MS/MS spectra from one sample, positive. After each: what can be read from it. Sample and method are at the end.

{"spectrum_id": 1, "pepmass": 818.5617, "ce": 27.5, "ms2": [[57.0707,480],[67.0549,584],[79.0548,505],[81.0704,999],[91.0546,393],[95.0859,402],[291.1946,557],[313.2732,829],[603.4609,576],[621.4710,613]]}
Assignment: Fragments with one fitting formula: 95.0859 C7H11+, 91.0546 C7H7+, 81.0704 C6H9+, 79.0548 C6H7+, 67.0549 C5H7+. Possible markers: 91.0546 (benzyl or tropylium).

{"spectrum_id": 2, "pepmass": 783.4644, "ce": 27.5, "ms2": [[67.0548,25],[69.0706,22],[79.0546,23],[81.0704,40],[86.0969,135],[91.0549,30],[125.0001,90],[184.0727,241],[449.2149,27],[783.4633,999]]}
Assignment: Fragments with one fitting formula: 91.0549 C7H7+, 86.0969 C5H12N+, 81.0704 C6H9+, 79.0546 C6H7+, 67.0548 C5H7+.

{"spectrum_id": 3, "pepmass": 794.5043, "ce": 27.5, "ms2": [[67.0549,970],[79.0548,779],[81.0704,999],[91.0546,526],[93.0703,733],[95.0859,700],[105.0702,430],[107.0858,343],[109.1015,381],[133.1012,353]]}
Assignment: Fragments with one fitting formula: 133.1012 C10H13+, 109.1015 C8H13+, 107.0858 C8H11+, 105.0702 C8H9+, 95.0859 C7H11+, 93.0703 C7H9+, 91.0546 C7H7+, 81.0704 C6H9+, 79.0548 C6H7+, 67.0549 C5H7+. Possible markers: 91.0546 (benzyl or tropylium). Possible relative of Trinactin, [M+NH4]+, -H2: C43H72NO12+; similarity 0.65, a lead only.

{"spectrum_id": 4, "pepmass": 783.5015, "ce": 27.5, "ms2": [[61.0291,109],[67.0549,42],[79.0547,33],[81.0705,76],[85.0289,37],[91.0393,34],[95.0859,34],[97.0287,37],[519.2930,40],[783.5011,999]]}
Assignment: Fragments with one fitting formula: 97.0287 C5H5O2+, 95.0859 C7H11+, 91.0393 C3H7O3+, 85.0289 C4H5O2+, 81.0705 C6H9+, 79.0547 C6H7+, 67.0549 C5H7+.

{"spectrum_id": 5, "pepmass": 790.5593, "ce": 27.5, "ms2": [[60.0816,93,"C3H10N+"],[71.0736,53],[86.0969,517,"C5H12N+"],[98.9847,40,"H4O4P+"],[124.9997,349,"C2H6O4P+"],[184.0731,999,"C5H15NO4P+"],[790.5572,64,"C42H81NO10P+ (precursor)"]]}
Assignment: Tentatively the lipid PC 34:2;O2 (C42H80NO10P, [M+H]+). Estimated probability 0.64.

{"spectrum_id": 6, "pepmass": 812.5149, "ce": 27.5, "ms2": [[67.0549,832,"C5H7+"],[79.0547,892,"C6H7+"],[81.0704,999,"C6H9+"],[91.0546,514,"C7H7+"],[93.0702,890,"C7H9+"],[95.0859,433,"C7H11+"],[291.1950,436,"C18H27O3+"],[307.2261,939,"C19H31O3+"],[597.4132,470],[615.4247,514,"C37H59O7+"]]}
Assignment: Tentative composition C43H74NO13+. Estimated probability 0.56.

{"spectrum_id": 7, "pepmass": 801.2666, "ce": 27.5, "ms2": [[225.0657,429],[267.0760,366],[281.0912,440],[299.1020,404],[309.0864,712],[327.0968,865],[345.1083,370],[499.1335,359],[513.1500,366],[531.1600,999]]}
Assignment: Unknown.

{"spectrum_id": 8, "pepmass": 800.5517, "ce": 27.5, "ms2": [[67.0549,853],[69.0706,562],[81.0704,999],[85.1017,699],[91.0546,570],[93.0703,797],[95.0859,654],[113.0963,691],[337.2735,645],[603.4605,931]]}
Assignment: Fragments with one fitting formula: 113.0963 C7H13O+, 95.0859 C7H11+, 93.0703 C7H9+, 91.0546 C7H7+, 85.1017 C6H13+, 81.0704 C6H9+, 69.0706 C5H9+, 67.0549 C5H7+. Possible markers: 91.0546 (benzyl or tropylium).

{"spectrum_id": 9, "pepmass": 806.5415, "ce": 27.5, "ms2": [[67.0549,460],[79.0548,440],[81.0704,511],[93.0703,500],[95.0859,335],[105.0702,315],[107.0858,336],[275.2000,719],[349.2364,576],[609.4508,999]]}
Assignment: Fragments with one fitting formula: 107.0858 C8H11+, 105.0702 C8H9+, 95.0859 C7H11+, 93.0703 C7H9+, 81.0704 C6H9+, 79.0548 C6H7+, 67.0549 C5H7+.

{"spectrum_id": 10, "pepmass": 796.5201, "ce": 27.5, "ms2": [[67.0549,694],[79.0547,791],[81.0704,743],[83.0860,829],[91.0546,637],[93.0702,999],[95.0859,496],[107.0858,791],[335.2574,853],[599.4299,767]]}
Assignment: Fragments with one fitting formula: 107.0858 C8H11+, 95.0859 C7H11+, 93.0702 C7H9+, 91.0546 C7H7+, 83.0860 C6H11+, 81.0704 C6H9+, 79.0547 C6H7+, 67.0549 C5H7+. Possible markers: 91.0546 (benzyl or tropylium). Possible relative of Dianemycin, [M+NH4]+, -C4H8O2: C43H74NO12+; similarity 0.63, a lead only.

{"spectrum_id": 11, "pepmass": 805.5090, "ce": 27.5, "ms2": [[67.0549,310,"C5H7+"],[79.0548,499,"C6H7+"],[81.0704,999,"C6H9+"],[91.0547,244,"C7H7+"],[93.0703,287,"C7H9+"],[95.0859,187,"C7H11+"],[109.0649,376,"C7H9O+"],[291.1950,412,"C18H27O3+"],[335.2578,331,"C21H35O3+"],[625.4452,405,"C39H61O6+"]]}
Assignment: Tentative composition C45H73O12+. Estimated probability 0.53.

{"spectrum_id": 12, "pepmass": 779.4547, "ce": 27.5, "ms2": [[61.0292,67,"C2H5O2+"],[67.0550,58,"C5H7+"],[81.0339,53,"C5H5O+"],[81.0704,68,"C6H9+"],[85.0290,60,"C4H5O2+"],[97.0288,54,"C5H5O2+"],[283.1504,66],[501.2296,132,"C22H38NaO11+"],[519.2924,66,"C27H44NaO8+"],[779.4542,999,"C40H68NaO13+ (precursor)"]]}
Assignment: Ion C40H68NaO13+, likely [M+Na]+ of C40H68O13; structure open. Estimated probability 0.81.

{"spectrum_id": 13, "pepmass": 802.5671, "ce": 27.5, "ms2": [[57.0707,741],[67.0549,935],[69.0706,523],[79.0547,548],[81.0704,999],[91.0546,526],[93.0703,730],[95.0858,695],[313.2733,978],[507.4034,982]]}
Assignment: Fragments with one fitting formula: 95.0858 C7H11+, 93.0703 C7H9+, 91.0546 C7H7+, 81.0704 C6H9+, 79.0547 C6H7+, 69.0706 C5H9+, 67.0549 C5H7+. Possible markers: 91.0546 (benzyl or tropylium).

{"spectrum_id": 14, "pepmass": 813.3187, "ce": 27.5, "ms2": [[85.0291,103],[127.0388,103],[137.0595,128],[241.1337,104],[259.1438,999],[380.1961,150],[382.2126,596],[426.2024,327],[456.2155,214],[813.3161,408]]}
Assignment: Fragments with one fitting formula: 127.0388 C6H7O3+, 85.0291 C4H5O2+.

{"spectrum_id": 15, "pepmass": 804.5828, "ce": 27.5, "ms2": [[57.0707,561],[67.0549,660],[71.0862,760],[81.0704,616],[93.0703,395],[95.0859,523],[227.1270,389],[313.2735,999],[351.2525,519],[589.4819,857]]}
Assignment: Fragments with one fitting formula: 95.0859 C7H11+, 93.0703 C7H9+, 81.0704 C6H9+, 71.0862 C5H11+, 67.0549 C5H7+.

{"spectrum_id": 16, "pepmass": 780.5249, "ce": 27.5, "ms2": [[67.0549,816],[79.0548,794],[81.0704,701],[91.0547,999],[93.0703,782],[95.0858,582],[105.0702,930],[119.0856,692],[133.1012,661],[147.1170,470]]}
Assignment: Fragments with one fitting formula: 147.1170 C11H15+, 133.1012 C10H13+, 119.0856 C9H11+, 105.0702 C8H9+, 95.0858 C7H11+, 93.0703 C7H9+, 91.0547 C7H7+, 81.0704 C6H9+, 79.0548 C6H7+, 67.0549 C5H7+. Possible markers: 91.0547 (benzyl or tropylium). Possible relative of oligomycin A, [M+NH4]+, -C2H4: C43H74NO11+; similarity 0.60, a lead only.

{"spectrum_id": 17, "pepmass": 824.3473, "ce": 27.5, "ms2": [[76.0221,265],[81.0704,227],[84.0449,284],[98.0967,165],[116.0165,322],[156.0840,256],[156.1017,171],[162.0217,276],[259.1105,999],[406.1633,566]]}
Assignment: Fragments with one fitting formula: 98.0967 C6H12N+, 84.0449 C4H6NO+, 81.0704 C6H9+. Possible markers: 84.0449 (glutamate or glutamine fragment).

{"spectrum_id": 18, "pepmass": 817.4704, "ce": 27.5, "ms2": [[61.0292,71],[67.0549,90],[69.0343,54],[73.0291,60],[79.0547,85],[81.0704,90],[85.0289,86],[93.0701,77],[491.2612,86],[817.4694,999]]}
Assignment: Fragments with one fitting formula: 93.0701 C7H9+, 85.0289 C4H5O2+, 81.0704 C6H9+, 79.0547 C6H7+, 73.0291 C3H5O2+, 67.0549 C5H7+.

{"spectrum_id": 19, "pepmass": 814.5311, "ce": 27.5, "ms2": [[67.0549,651,"C5H7+"],[69.0706,495,"C5H9+"],[79.0547,600,"C6H7+"],[81.0705,999,"C6H9+"],[91.0547,428,"C7H7+"],[93.0702,420,"C7H9+"],[95.0859,449,"C7H11+"],[337.2724,566],[599.4313,357],[617.4412,395,"C37H61O7+"]]}
Assignment: Tentative composition C43H76NO13+. Estimated probability 0.60.

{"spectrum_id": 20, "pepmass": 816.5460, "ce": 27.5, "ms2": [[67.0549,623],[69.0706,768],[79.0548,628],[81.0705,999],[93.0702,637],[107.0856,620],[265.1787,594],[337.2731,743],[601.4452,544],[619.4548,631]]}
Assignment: Fragments with one fitting formula: 107.0856 C8H11+, 93.0702 C7H9+, 81.0705 C6H9+, 79.0548 C6H7+, 69.0706 C5H9+, 67.0549 C5H7+.

{"spectrum_id": 21, "pepmass": 801.4754, "ce": 27.5, "ms2": [[61.0291,69,"C2H5O2+"],[67.0548,66,"C5H7+"],[73.0292,53,"C3H5O2+"],[79.0548,53,"C6H7+"],[81.0703,66,"C6H9+"],[85.0289,71,"C4H5O2+"],[93.0702,50,"C7H9+"],[97.0287,50,"C5H5O2+"],[491.2613,83,"C25H40NaO8+"],[801.4745,999,"C43H70NaO12+ (precursor)"]]}
Assignment: Tentative composition C43H70NaO12+. Estimated probability 0.51.

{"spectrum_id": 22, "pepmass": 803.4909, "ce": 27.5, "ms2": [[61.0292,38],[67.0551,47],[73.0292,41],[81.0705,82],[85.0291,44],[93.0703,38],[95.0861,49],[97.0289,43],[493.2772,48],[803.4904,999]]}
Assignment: Fragments with one fitting formula: 97.0289 C5H5O2+, 95.0861 C7H11+, 93.0703 C7H9+, 85.0291 C4H5O2+, 81.0705 C6H9+.

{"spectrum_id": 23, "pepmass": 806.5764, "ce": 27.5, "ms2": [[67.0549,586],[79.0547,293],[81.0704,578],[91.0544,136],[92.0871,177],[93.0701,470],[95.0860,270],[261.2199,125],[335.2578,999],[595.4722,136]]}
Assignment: Fragments with one fitting formula: 95.0860 C7H11+, 93.0701 C7H9+, 91.0544 C7H7+, 81.0704 C6H9+, 79.0547 C6H7+, 67.0549 C5H7+.

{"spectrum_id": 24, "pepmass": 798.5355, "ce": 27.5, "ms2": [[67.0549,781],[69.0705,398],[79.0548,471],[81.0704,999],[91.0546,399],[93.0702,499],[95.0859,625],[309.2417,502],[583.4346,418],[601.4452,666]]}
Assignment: Fragments with one fitting formula: 95.0859 C7H11+, 93.0702 C7H9+, 91.0546 C7H7+, 81.0704 C6H9+, 79.0548 C6H7+, 69.0705 C5H9+, 67.0549 C5H7+. Possible markers: 91.0546 (benzyl or tropylium).

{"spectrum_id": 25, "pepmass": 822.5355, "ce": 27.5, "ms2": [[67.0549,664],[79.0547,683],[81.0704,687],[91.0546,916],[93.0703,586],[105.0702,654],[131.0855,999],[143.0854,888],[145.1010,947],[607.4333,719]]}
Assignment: Fragments with one fitting formula: 145.1010 C11H13+, 143.0854 C11H11+, 131.0855 C10H11+, 105.0702 C8H9+, 93.0703 C7H9+, 91.0546 C7H7+, 81.0704 C6H9+, 79.0547 C6H7+, 67.0549 C5H7+. Possible markers: 91.0546 (benzyl or tropylium).

{"spectrum_id": 26, "pepmass": 788.5430, "ce": 27.5, "ms2": [[60.0816,86,"C3H10N+"],[71.0736,59],[86.0969,445,"C5H12N+"],[124.9999,313,"C2H6O4P+"],[184.0731,999,"C5H15NO4P+"]]}
Assignment: Probably PS 36:2, C42H78NO10P, as [M+H]+. Estimated probability 0.83.

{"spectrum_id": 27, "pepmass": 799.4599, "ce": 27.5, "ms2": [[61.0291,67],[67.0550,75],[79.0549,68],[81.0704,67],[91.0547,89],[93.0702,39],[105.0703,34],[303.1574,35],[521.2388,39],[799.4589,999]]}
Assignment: Fragments with one fitting formula: 105.0703 C8H9+, 93.0702 C7H9+, 91.0547 C7H7+, 81.0704 C6H9+, 79.0549 C6H7+. Possible markers: 91.0547 (benzyl or tropylium).

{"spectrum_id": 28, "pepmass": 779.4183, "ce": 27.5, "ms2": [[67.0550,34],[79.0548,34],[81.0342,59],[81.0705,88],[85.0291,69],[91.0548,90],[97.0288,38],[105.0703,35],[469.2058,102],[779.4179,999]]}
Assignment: Fragments with one fitting formula: 105.0703 C8H9+, 97.0288 C5H5O2+, 91.0548 C7H7+, 85.0291 C4H5O2+, 81.0705 C6H9+, 81.0342 C5H5O+, 79.0548 C6H7+. Possible markers: 91.0548 (benzyl or tropylium).

{"spectrum_id": 29, "pepmass": 816.3999, "ce": 27.5, "ms2": [[81.0340,343,"C5H5O+"],[85.0290,515,"C4H5O2+"],[97.0288,270,"C5H5O2+"],[99.0443,550,"C5H7O2+"],[109.0286,561,"C6H5O2+"],[119.0857,578,"C9H11+"],[121.0649,239,"C8H9O+"],[127.0390,999,"C6H7O3+"],[133.1011,658,"C10H13+"],[175.1479,650,"C13H19+"]]}
Assignment: Ion C39H62NO17+, likely [M+NH4]+ of C39H58O17; structure open. Estimated probability 0.81.

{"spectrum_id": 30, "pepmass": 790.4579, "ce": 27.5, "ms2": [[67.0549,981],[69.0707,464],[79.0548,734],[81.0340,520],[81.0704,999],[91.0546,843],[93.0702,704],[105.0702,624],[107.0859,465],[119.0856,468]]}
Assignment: Fragments with one fitting formula: 119.0856 C9H11+, 107.0859 C8H11+, 105.0702 C8H9+, 93.0702 C7H9+, 91.0546 C7H7+, 81.0704 C6H9+, 81.0340 C5H5O+, 79.0548 C6H7+, 67.0549 C5H7+. Possible markers: 91.0546 (benzyl or tropylium). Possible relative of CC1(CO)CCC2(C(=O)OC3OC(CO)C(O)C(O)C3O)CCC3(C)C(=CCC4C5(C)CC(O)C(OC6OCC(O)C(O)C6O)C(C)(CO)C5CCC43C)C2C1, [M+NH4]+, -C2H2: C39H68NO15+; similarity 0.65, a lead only.

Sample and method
Source given for the study: Cycas revoluta
Acquired on: Q Exactive
Dataset: Reference metabolome of Cycas revoluta, several tissues, redundant spectra removed
